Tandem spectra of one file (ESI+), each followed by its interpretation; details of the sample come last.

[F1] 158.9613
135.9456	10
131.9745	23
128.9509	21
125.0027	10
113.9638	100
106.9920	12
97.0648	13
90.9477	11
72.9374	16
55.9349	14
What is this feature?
Reads as inorganic or metal-containing ion. (p = 0.80). Eluted at 1.3 min.

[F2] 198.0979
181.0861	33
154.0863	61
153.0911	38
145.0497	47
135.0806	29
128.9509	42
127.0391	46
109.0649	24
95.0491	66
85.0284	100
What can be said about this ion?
Likely formula C6H12O6 ([M+NH4]+, ion C6H16NO6+). Some main peaks are unassigned, so the spectrum may be mixed. Eluted at 1.3 min.

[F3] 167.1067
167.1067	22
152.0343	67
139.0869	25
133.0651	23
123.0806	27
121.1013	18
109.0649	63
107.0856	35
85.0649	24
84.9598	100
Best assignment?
Likely formula C10H14O2 ([M+H]+, ion C10H15O2+). (p = 0.97). Eluted at 1.3 min.
Peak formulas, by exact mass: 167.1067 precursor | 133.0651 C9H9O+ (loss of CH6O) | 123.0806 C8H11O+ (loss of C2H4O) | 121.1013 C9H13+ (loss of CH2O2) | 109.0649 C7H9O+ (loss of C3H6O) | 107.0856 C8H11+ (loss of C2H4O2) | 85.0649 C5H9O+ (loss of C5H6O)

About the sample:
Species: Homo sapiens
MS platform: Q Exactive
Study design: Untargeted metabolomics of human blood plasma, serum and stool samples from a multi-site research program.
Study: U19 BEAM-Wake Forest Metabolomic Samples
